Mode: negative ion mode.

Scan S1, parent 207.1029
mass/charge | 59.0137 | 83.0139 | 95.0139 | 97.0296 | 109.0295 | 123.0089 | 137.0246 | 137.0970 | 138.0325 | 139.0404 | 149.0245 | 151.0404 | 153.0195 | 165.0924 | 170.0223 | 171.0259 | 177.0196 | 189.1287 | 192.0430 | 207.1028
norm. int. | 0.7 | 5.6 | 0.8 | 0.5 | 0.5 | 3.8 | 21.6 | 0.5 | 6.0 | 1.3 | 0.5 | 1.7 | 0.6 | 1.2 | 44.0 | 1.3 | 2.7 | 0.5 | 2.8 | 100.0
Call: The ion is C12H15O3-. CE 27.5.

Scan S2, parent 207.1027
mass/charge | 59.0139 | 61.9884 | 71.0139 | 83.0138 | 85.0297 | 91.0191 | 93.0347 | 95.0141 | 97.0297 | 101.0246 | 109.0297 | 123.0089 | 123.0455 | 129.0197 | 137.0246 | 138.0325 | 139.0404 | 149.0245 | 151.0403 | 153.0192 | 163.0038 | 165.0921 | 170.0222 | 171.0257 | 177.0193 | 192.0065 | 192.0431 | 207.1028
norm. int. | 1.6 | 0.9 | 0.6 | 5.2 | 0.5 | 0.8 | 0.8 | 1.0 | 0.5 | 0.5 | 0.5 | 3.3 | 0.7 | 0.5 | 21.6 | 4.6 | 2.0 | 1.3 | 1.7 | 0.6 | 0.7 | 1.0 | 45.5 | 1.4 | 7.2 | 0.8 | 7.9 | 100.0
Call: The ion is C12H15O3-. CE 27.5.

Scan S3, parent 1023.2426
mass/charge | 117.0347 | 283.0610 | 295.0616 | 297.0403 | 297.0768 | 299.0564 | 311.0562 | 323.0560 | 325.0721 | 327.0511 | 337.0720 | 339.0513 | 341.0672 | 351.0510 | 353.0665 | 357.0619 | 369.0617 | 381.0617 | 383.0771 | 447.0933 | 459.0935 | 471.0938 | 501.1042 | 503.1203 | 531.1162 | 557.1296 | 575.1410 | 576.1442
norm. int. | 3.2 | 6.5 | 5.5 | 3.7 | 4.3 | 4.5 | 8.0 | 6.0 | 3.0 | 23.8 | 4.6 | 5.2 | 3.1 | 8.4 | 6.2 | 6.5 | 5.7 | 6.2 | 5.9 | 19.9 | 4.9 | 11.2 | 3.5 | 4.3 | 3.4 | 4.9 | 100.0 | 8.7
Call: Tentative composition C48H47O25-. Estimated probability 0.78. CE 27.5.

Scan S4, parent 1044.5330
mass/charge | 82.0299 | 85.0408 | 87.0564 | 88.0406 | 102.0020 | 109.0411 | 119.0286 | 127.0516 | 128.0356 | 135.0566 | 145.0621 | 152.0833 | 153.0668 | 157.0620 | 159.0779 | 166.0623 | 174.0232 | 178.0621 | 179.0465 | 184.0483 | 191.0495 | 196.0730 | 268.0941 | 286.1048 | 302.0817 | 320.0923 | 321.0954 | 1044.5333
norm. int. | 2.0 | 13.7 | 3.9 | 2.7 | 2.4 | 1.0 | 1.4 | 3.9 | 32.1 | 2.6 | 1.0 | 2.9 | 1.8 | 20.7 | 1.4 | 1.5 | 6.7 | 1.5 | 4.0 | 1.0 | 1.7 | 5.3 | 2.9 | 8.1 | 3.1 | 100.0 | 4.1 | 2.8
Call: Fragments with one fitting formula: 157.0620 C6H9N2O3-, 128.0356 C5H6NO3-, 85.0408 C3H5N2O-. CE 27.5.

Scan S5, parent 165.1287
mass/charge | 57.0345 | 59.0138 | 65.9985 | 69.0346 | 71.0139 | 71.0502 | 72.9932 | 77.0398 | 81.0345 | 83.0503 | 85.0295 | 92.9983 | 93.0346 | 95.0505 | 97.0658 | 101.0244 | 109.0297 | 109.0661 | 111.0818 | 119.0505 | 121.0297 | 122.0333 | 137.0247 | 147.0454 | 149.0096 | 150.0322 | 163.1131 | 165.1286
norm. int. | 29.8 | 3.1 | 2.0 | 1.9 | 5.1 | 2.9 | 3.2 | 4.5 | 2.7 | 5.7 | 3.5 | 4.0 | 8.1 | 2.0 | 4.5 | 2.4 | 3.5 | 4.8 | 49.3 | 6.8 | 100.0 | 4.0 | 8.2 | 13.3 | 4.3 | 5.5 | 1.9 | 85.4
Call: Likely formula C11H18O ([M-H]-, ion C11H17O-). CE 27.5.

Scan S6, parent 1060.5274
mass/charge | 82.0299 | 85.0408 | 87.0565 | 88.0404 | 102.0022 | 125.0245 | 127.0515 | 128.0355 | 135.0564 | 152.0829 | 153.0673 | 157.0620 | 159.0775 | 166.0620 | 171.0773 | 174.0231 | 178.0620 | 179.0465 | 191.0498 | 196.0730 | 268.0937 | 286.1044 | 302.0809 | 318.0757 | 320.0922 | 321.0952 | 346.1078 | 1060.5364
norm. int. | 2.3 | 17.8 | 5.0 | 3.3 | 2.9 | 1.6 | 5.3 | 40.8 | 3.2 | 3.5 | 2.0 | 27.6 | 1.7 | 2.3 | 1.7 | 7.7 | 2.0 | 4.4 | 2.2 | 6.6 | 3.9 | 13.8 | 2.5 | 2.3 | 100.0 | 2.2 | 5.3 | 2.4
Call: Fragments with one fitting formula: 157.0620 C6H9N2O3-, 128.0355 C5H6NO3-, 127.0515 C5H7N2O2-, 85.0408 C3H5N2O-. CE 27.5.

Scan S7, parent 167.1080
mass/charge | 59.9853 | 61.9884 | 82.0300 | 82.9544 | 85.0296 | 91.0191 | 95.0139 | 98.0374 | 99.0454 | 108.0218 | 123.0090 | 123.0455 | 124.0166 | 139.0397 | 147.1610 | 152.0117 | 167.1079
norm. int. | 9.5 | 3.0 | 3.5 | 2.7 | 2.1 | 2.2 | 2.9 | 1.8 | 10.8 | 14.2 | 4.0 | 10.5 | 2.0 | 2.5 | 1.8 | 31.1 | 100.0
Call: Losses from the precursor: C5H8 to 99.0454. The ion is C10H15O2-. CE 27.5.

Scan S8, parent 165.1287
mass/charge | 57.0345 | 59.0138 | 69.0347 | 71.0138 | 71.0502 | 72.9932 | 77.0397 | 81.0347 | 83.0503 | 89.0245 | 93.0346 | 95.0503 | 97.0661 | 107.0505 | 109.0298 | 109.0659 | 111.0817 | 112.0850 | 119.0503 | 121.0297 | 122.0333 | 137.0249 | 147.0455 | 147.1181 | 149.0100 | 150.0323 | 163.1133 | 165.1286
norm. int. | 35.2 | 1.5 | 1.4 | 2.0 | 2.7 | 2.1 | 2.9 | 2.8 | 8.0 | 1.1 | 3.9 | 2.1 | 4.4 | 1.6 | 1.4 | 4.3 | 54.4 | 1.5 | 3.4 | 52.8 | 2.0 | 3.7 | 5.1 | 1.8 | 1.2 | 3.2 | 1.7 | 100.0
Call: Likely formula C11H18O ([M-H]-, ion C11H17O-). Estimated probability 0.86. CE 27.5.

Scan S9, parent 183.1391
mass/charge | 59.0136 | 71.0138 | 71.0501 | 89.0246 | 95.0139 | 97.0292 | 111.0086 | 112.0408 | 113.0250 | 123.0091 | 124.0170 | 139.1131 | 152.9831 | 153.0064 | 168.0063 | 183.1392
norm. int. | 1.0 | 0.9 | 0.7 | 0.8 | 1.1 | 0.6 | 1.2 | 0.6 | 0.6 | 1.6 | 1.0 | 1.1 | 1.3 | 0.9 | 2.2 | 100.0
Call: Tentative composition C11H19O2-. CE 27.5.

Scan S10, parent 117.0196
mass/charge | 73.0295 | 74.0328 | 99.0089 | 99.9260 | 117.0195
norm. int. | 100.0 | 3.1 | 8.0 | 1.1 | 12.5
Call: Losses from the precursor: CO2 to 73.0295. Assigned ions: 99.0089 C4H3O3-, 73.0295 C3H5O2-. Likely Succinic acid, O=C(O)CCC(=O)O (C4H6O4, [M-H]-). Estimated probability 0.73. CE 27.5.
Ranked candidates for C4H6O4 [M-H]-: Succinic acid, O=C(O)CCC(=O)O, p=0.73; something else, p=0.27

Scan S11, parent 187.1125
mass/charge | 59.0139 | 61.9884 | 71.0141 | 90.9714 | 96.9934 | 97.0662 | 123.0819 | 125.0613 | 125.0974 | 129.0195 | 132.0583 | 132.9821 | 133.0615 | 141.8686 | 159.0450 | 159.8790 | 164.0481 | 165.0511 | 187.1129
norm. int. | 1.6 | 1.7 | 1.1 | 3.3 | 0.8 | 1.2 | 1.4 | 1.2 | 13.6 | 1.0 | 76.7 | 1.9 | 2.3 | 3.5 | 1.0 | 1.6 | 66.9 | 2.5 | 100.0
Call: Likely formula C13H16O ([M-H]-, ion C13H15O-). CE 27.5.

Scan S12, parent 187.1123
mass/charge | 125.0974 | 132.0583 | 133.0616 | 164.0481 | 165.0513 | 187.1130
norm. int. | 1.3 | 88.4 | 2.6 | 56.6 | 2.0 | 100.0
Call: Likely formula C13H16O ([M-H]-, ion C13H15O-). Estimated probability 0.87. CE 27.5.
Ranked candidates for C13H16O [M-H]-: 4-ethenyl-2-(3-methylbut-2-enyl)phenol, C=Cc1ccc(O)c(CC=C(C)C)c1, p=0.12; 1-[3-(3-methylbut-2-enyl)phenyl]ethanone, CC(=O)c1cccc(CC=C(C)C)c1 (in silico), p=0.03; something else, p=0.85

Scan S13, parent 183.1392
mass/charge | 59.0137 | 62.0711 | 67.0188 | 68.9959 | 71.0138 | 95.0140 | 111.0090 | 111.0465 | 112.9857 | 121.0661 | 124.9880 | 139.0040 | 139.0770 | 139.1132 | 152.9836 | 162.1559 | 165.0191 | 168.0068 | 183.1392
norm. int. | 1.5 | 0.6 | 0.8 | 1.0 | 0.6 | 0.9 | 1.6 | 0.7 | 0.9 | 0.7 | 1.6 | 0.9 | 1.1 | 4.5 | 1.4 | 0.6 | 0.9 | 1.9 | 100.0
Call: The ion is C11H19O2-. CE 27.5.

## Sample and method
Species named by the depositors: Rhynchosia volubilis
Instrument: Q Exactive
Study: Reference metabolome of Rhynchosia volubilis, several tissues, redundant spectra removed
